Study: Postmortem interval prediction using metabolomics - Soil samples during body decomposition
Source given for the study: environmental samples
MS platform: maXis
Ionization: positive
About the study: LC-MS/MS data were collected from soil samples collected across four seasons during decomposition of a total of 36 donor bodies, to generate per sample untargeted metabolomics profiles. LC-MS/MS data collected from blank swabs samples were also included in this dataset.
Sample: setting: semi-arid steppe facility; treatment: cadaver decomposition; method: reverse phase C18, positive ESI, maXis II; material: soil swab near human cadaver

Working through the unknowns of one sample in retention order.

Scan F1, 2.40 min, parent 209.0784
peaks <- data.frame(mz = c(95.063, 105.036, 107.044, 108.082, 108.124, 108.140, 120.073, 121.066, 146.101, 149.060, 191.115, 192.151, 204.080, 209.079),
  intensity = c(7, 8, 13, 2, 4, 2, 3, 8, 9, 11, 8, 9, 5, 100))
Best ion formula, uncertain: C11H13O4+. A better scan would help confirm this.

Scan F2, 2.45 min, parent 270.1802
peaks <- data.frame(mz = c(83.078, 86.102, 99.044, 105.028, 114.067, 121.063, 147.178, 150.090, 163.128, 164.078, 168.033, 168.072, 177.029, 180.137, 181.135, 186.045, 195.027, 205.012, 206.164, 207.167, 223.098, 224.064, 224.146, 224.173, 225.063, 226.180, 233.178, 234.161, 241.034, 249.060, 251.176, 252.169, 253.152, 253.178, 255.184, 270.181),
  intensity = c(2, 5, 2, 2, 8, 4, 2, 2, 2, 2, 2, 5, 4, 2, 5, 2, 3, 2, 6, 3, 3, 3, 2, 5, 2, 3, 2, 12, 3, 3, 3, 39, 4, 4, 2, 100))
Best ion formula, uncertain: C13H24N3O3+. (p = 0.54).
Peaks:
- 99.044 C5H7O2+
- 105.028 C2H5N2O3+
- 150.090 C9H12NO+
- 180.137 C11H18NO+
- 181.135 C10H17N2O+
- 206.164 C12H20N3+
- 234.161 C13H20N3O+
- 252.169 C13H22N3O2+
- 253.152 C13H21N2O3+
- 270.181 precursor

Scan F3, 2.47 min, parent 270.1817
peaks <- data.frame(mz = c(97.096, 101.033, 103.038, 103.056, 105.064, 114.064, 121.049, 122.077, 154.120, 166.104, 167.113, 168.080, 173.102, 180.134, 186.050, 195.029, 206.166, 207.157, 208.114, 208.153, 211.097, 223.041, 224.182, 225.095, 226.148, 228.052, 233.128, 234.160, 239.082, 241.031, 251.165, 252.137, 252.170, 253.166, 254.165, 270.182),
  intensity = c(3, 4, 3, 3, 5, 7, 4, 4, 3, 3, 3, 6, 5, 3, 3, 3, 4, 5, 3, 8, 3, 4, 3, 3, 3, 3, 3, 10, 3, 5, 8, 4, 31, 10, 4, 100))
Losses from the precursor: H2O to 252.170, 2 H2O to 234.160, CH2O2 + H2O to 206.166. Low-mass fragments fit 105.064 C3H9N2O2+, 103.038 C4H7O3+, 101.033 C3H5N2O2+. No confident formula. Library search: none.
